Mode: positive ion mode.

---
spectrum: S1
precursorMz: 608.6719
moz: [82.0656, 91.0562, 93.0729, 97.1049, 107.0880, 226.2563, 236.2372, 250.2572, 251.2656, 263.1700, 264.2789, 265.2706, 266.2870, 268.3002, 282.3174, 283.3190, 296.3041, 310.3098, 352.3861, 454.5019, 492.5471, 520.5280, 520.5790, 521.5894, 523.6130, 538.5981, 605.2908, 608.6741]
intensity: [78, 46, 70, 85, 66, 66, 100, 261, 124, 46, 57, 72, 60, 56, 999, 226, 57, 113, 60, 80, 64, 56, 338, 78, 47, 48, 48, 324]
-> Best ion formula, uncertain: C41H86NO+. Confidence 0.59. RT 8.0 min.
Assigned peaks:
608.6741: precursor
520.5790: C36H74N+ (loss of C5H12O)
454.5019: C30H64NO+ (loss of C11H22)
282.3174: C19H40N+
268.3002: C18H38N+

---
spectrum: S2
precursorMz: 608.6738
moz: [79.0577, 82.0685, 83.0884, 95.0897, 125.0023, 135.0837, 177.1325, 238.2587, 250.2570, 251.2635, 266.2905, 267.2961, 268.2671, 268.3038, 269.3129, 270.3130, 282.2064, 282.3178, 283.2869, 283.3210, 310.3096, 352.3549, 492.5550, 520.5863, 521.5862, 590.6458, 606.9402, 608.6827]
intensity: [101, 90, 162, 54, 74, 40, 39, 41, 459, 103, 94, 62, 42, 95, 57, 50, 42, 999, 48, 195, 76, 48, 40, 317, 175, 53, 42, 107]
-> Best ion formula, uncertain: C41H86NO+. A better scan would help confirm this. Confidence 0.67. RT 8.1 min.
Assigned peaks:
520.5863: C36H74N+ (loss of C5H12O)
492.5550: C34H70N+ (loss of C7H16O)
282.3178: C19H40N+

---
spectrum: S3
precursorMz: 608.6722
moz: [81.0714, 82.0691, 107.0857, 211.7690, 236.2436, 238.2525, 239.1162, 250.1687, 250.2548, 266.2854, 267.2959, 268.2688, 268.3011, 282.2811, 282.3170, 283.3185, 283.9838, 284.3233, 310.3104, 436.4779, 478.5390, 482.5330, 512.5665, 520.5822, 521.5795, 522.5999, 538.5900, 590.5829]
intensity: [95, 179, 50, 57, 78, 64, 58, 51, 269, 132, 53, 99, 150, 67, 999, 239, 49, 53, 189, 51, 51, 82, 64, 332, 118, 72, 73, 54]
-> Best ion formula, uncertain: C41H86NO+. Confidence 0.57. RT 8.1 min.
Assigned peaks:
538.5900: C36H76NO+ (loss of C5H10)
522.5999: C36H76N+ (loss of C5H10O)
520.5822: C36H74N+ (loss of C5H12O)
482.5330: C32H68NO+ (loss of C9H18)
478.5390: C33H68N+ (loss of C8H18O)
282.3170: C19H40N+
268.3011: C18H38N+
266.2854: C18H36N+
238.2525: C16H32N+

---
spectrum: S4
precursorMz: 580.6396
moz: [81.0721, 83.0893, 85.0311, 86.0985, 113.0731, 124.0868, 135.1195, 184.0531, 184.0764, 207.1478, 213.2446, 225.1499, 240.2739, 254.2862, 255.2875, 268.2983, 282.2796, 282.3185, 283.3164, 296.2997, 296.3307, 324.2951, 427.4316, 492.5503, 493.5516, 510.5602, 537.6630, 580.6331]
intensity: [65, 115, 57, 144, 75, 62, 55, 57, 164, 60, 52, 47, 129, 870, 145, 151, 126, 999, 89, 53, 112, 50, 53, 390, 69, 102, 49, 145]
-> Best ion formula, uncertain: C39H82NO+. RT 8.2 min.

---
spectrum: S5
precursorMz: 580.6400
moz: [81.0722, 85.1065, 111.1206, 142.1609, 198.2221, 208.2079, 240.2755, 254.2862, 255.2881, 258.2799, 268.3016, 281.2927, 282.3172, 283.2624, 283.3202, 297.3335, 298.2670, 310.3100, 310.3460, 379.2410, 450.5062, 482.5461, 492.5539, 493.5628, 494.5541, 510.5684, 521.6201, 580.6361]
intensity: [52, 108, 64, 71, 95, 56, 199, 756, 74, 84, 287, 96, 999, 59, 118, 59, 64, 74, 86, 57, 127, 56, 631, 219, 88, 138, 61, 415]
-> Best ion formula, uncertain: C39H82NO+. Confidence 0.65. RT 8.2 min.
Assigned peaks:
580.6361: precursor
492.5539: C34H70N+ (loss of C5H12O)
450.5062: C31H64N+ (loss of C8H18O)
310.3460: C21H44N+
282.3172: C19H40N+
268.3016: C18H38N+
258.2799: C16H36NO+
254.2862: C17H36N+
198.2221: C13H28N+

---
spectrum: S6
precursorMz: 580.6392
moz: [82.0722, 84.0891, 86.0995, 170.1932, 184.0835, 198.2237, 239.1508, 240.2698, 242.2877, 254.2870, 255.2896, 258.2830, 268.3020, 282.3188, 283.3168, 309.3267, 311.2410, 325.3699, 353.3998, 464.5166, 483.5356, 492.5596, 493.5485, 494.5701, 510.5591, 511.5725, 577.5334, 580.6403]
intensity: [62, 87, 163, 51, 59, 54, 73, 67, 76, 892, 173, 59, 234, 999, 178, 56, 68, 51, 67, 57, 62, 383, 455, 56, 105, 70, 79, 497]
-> Best ion formula, uncertain: C39H82NO+. A better scan would help confirm this. Some main peaks are unassigned, so the spectrum may be mixed. RT 8.2 min.

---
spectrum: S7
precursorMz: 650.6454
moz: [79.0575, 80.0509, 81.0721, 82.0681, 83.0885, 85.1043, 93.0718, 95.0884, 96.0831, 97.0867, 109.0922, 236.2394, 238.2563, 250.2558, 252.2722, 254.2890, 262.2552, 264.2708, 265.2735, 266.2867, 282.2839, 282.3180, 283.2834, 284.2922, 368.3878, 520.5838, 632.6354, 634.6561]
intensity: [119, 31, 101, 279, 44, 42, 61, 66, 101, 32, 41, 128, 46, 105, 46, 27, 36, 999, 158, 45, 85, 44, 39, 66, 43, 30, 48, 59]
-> Ion C42H84NO3+, likely [M+H]+ of C42H83NO3; structure open. A better scan would help confirm this. Confidence 0.76. RT 8.2 min.
Assigned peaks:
632.6354: C42H82NO2+ (loss of H2O)
368.3878: C24H50NO+
282.3180: C19H40N+
266.2867: C18H36N+
264.2708: C18H34N+
236.2394: C16H30N+

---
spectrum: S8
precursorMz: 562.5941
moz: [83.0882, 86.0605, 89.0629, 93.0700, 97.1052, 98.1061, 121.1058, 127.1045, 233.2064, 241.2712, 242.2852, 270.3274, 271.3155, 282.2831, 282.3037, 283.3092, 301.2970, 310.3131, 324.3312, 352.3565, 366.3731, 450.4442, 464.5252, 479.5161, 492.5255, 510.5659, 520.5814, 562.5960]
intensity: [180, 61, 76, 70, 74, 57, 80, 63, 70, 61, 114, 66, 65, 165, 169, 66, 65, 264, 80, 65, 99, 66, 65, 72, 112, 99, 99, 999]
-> Small ions: 93.0700 C7H9+, 86.0605 C4H8NO+. RT 8.3 min.

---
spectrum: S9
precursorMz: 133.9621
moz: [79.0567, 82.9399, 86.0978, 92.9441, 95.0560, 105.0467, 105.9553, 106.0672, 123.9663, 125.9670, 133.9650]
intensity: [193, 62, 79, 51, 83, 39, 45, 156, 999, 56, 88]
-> Reads as inorganic or metal-containing ion. Confidence 0.80. RT 8.3 min.

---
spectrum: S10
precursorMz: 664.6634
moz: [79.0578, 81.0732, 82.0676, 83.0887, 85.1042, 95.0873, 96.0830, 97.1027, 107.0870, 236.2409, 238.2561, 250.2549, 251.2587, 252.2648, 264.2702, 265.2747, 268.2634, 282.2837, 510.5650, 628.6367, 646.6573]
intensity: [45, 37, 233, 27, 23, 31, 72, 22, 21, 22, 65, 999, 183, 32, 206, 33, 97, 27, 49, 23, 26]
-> Ranked ion formulas (unconfirmed): C43H86NO3+ 0.48. RT 8.3 min.

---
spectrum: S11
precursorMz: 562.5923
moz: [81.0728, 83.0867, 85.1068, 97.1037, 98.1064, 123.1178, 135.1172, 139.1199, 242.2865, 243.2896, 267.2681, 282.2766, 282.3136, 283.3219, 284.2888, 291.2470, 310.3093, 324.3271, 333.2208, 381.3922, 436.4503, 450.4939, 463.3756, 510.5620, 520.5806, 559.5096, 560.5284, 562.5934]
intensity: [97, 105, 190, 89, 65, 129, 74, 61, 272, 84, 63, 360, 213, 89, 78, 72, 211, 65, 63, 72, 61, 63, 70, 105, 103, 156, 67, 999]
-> Best ion formula, uncertain: C38H76NO+. RT 8.3 min.

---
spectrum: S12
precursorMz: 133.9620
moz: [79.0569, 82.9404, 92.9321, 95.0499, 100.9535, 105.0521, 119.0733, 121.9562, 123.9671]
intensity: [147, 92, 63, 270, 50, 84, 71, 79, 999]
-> Reads as inorganic or metal-containing ion. Confidence 0.80. RT 8.3 min.

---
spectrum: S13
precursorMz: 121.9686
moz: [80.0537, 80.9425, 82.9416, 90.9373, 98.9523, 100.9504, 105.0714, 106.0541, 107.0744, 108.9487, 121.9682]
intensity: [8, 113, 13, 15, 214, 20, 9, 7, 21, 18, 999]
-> Reads as inorganic or metal-containing ion. Confidence 0.80. RT 8.3 min.

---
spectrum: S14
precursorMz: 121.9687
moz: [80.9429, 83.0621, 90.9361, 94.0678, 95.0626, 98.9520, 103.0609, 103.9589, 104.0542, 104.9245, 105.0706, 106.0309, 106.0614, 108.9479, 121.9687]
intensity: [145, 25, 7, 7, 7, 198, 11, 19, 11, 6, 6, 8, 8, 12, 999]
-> Reads as inorganic or metal-containing ion. Confidence 0.80. RT 8.4 min.

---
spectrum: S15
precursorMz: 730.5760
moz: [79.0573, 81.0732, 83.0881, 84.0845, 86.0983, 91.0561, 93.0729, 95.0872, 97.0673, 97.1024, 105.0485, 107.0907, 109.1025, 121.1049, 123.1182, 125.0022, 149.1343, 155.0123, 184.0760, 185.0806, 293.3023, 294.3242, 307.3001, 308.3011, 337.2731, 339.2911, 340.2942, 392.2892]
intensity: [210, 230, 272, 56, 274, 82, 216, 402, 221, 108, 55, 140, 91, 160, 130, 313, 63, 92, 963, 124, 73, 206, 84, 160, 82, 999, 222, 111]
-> The ion is C41H81NO7P+. A better scan would help confirm this. RT 8.5 min.

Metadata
Mass spectrometer: maXis
Run type: pooled QC
Study: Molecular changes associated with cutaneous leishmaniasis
